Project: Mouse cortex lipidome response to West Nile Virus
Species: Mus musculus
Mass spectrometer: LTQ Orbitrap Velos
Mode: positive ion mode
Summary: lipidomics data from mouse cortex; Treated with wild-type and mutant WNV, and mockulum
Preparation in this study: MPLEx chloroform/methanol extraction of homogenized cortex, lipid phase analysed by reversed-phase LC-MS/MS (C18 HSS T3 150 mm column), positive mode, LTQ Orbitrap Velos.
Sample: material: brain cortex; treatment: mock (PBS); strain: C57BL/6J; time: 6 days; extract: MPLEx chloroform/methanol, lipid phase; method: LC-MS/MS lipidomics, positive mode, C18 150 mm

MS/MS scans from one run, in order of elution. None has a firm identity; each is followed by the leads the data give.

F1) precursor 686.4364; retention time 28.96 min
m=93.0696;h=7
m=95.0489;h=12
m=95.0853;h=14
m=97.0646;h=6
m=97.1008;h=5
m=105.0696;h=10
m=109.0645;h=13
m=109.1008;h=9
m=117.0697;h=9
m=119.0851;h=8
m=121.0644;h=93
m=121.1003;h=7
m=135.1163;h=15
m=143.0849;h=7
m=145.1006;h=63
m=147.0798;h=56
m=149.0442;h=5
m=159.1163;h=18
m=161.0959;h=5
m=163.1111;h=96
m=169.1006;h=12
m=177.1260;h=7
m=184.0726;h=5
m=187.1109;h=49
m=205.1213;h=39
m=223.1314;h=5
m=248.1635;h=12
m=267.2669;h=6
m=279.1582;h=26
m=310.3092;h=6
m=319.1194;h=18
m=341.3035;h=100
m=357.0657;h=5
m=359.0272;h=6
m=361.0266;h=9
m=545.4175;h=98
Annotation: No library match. Ranked ion formulas (unconfirmed): C36H65NO9P+ (100% of fragment height). Mass differences fit C2H8NO4P to 545.4175. Fragments with one fitting formula: 169.1006 C13H13+, 159.1163 C12H15+, 149.0442 C5H9O5+, 145.1006 C11H13+, 143.0849 C11H11+, 135.1163 C10H15+, 121.1003 C9H13+, 121.0644 C8H9O+, 119.0851 C9H11+, 117.0697 C9H9+, 109.1008 C8H13+, 109.0645 C7H9O+, 105.0696 C8H9+, 97.1008 C7H13+, 97.0646 C6H9O+, 95.0853 C7H11+, 95.0489 C6H7O+, 93.0696 C7H9+.

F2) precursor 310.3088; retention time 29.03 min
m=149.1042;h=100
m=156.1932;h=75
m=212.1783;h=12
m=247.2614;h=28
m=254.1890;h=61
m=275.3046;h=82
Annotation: Ion formula probably C20H40NO+. A better scan would help confirm this.

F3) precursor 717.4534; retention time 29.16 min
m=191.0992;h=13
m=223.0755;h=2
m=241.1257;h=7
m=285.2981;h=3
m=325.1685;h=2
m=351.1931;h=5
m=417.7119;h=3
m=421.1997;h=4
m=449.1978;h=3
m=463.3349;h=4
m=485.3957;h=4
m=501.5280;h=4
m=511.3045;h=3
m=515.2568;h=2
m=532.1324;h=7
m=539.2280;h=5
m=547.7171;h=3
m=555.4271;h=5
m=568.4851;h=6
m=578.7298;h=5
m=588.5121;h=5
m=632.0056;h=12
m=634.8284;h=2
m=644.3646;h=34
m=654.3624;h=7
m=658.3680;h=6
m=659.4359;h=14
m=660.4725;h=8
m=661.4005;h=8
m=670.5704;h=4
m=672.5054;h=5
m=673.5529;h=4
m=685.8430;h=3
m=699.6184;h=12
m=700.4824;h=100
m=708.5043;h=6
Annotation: Ion formula probably C42H61N4O6+. A better scan would help confirm this.

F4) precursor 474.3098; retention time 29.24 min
m=306.1242;h=16 C16H21NO3P+
m=325.3087;h=58
m=362.1864;h=100 C20H29NO3P+
m=418.2489;h=25 C24H37NO3P+
m=474.3119;h=2 C28H45NO3P+ (precursor)
Annotation: Ion formula probably C28H45NO3P+. A better scan would help confirm this.
Chance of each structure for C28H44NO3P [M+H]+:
- CC(C)(C)c1ccc(OP(N)(=O)Oc2ccc(C(C)(C)C)cc2C(C)(C)C)c(C(C)(C)C)c1 (in silico), p=0.11
- something else, p=0.89

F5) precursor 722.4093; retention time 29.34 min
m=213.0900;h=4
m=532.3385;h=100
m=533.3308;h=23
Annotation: [M+Na]+ of C42H57N3O6; best candidate, uncertain: Antioxidant TH-1790, Cc1cc(C(C)(C)C)c(O)c(C)c1Cn1c(=O)n(Cc2c(C)cc(C(C)(C)C)c(O)c2C)c(=O)n(Cc2c(C)cc(C(C)(C)C)c(O)c2C)c1=O. A better scan would help confirm this.
Chance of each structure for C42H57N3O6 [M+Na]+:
- Antioxidant TH-1790, Cc1cc(C(C)(C)C)c(O)c(C)c1Cn1c(=O)n(Cc2c(C)cc(C(C)(C)C)c(O)c2C)c(=O)n(Cc2c(C)cc(C(C)(C)C)c(O)c2C)c1=O, p=0.53
- CCc1cc(Cn2c(=O)n(Cc3cc(CC)c(O)c(C(C)(C)C)c3)c(=O)n(Cc3cc(CC)c(O)c(C(C)(C)C)c3)c2=O)cc(C(C)(C)C)c1O, p=0.03
- CC(C)c1cc(Cn2c(=O)n(Cc3cc(C(C)C)c(O)c(C(C)C)c3)c(=O)n(Cc3cc(C(C)C)c(O)c(C(C)C)c3)c2=O)cc(C(C)C)c1O, p=0.03
- something else, p=0.41

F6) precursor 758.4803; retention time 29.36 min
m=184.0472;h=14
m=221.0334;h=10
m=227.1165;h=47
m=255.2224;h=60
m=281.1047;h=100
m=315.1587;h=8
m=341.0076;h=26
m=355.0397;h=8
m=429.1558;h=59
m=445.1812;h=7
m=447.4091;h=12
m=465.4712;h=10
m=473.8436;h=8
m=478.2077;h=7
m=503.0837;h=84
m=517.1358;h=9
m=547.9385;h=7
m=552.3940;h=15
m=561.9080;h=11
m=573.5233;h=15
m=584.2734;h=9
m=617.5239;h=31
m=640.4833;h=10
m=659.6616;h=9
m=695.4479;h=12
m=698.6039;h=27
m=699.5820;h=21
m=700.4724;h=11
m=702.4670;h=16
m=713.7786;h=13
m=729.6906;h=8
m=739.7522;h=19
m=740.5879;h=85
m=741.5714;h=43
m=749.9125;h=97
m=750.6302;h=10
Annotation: Ion formula probably C44H64N5O6+. This ion alone may not settle the call. Much of the strong signal is not assigned to this ion.

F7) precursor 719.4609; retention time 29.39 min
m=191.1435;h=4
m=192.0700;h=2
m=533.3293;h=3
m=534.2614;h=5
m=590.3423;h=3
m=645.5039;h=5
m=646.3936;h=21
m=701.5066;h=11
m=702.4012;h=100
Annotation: Ion formula probably C42H61N4O6+. What was isolated is the M+2 isotope of that ion.

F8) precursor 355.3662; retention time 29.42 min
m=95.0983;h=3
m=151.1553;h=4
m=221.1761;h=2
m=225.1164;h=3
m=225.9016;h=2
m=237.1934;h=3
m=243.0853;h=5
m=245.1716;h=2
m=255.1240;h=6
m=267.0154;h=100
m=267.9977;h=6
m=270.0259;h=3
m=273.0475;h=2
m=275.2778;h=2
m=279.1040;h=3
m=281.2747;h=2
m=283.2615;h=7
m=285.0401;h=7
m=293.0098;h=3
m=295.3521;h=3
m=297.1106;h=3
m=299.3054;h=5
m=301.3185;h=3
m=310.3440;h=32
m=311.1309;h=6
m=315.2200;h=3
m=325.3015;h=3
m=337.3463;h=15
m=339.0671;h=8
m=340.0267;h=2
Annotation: Reads as siloxane background ion. A better scan would help confirm this.

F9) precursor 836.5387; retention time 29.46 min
m=341.3824;h=3
m=651.5707;h=100 C44H75O3+
m=695.3716;h=3
m=738.7266;h=6
m=749.4714;h=8 C42H70O9P+
m=777.5801;h=11
m=793.4905;h=4
m=818.5188;h=10
Annotation: Ion formula C46H79NO10P+; adduct and structure open. A better scan would help confirm this.

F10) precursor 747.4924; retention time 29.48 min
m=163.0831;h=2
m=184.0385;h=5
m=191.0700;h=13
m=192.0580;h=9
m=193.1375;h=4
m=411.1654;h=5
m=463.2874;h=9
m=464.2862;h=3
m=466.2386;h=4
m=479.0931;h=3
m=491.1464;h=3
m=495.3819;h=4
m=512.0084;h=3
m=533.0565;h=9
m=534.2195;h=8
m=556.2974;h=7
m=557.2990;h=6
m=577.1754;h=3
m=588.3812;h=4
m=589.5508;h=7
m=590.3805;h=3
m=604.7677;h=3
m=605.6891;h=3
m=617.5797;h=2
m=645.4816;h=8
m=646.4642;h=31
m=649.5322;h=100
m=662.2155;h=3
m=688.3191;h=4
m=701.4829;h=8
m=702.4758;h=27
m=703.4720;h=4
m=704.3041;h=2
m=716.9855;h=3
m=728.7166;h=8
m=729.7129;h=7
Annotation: Ion formula probably C41H73NaO8P+. A better scan would help confirm this.

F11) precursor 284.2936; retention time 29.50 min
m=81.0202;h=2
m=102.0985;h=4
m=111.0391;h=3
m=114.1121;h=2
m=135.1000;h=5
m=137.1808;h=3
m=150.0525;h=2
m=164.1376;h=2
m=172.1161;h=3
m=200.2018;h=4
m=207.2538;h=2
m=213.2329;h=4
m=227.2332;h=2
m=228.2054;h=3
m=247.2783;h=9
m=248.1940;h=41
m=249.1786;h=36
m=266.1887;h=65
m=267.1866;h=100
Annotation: Ion formula probably C18H38NO+. Much of the strong signal is not assigned to this ion.

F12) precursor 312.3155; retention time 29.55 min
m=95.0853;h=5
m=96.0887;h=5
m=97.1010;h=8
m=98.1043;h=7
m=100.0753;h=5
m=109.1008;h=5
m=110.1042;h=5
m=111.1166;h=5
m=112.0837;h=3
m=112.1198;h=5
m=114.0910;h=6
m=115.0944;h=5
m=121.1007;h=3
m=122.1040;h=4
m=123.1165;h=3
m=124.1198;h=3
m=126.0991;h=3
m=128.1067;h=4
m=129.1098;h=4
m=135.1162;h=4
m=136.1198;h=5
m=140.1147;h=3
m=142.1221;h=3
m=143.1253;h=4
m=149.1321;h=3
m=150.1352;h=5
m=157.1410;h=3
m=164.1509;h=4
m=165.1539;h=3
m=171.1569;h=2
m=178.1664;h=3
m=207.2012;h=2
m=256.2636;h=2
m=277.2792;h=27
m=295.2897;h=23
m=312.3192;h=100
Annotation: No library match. Formula: undetermined. Mass differences fit NH3 to 295.2897, H2O + NH3 to 277.2792. Fragments with one fitting formula: 111.1166 C8H15+, 109.1008 C8H13+, 100.0753 C5H10NO+, 97.1010 C7H13+, 95.0853 C7H11+.

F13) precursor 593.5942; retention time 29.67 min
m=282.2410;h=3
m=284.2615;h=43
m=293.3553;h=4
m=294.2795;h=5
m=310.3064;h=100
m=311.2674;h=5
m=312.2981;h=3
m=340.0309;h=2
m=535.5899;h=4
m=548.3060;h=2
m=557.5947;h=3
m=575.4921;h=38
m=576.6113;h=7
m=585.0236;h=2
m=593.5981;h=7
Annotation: Ion C38H77N2O2+, likely [M+H]+ of C38H76N2O2; structure open. Much of the strong signal is not assigned to this ion.

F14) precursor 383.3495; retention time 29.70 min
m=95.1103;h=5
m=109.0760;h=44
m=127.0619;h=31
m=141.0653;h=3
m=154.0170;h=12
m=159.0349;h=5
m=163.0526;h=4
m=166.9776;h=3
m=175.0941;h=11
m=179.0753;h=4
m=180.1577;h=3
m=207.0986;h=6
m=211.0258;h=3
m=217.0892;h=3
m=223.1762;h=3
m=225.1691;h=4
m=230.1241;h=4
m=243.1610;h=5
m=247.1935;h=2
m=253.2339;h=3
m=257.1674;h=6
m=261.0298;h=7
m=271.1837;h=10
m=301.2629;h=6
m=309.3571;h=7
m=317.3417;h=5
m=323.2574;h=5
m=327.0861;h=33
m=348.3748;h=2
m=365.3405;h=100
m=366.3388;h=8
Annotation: Ion formula probably C24H47O3+.

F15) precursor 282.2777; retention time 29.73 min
m=95.0853;h=11 C7H11+
m=97.0646;h=5 C6H9O+
m=97.1010;h=16 C7H13+
m=100.0755;h=8 C5H10NO+
m=107.0853;h=4 C8H11+
m=109.1009;h=9 C8H13+
m=111.0802;h=6 C7H11O+
m=111.1166;h=11 C8H15+
m=114.0911;h=12 C6H12NO+
m=121.1009;h=9 C9H13+
m=123.1165;h=6 C9H15+
m=125.0957;h=6 C8H13O+
m=125.1322;h=4 C9H17+
m=128.1066;h=10 C7H14NO+
m=135.1164;h=13 C10H15+
m=137.1321;h=3 C10H17+
m=139.1113;h=5 C9H15O+
m=142.1222;h=7 C8H16NO+
m=149.1321;h=12 C11H17+
m=151.1477;h=3 C11H19+
m=153.1270;h=4 C10H17O+
m=156.1378;h=5 C9H18NO+
m=163.1476;h=8
m=165.1633;h=3 C12H21+
m=167.1426;h=3 C11H19O+
m=170.1534;h=5 C10H20NO+
m=177.1633;h=5
m=181.1581;h=2 C12H21O+
m=184.1689;h=3 C11H22NO+
m=191.1788;h=4
m=198.1847;h=4 C12H24NO+
m=212.2003;h=3 C13H26NO+
m=226.2159;h=3 C14H28NO+
m=247.2412;h=38 C18H31+
m=265.2518;h=34 C18H33O+
m=282.2784;h=100 C18H36NO+ (precursor)
Annotation: Tentatively the lipid FA 18:1 amide (C18H35NO, [M+H]+).

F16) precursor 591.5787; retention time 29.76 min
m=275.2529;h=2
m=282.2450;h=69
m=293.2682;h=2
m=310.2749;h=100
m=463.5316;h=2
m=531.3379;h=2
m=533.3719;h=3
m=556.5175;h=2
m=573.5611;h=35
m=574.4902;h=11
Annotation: Ion formula probably C38H75N2O2+.
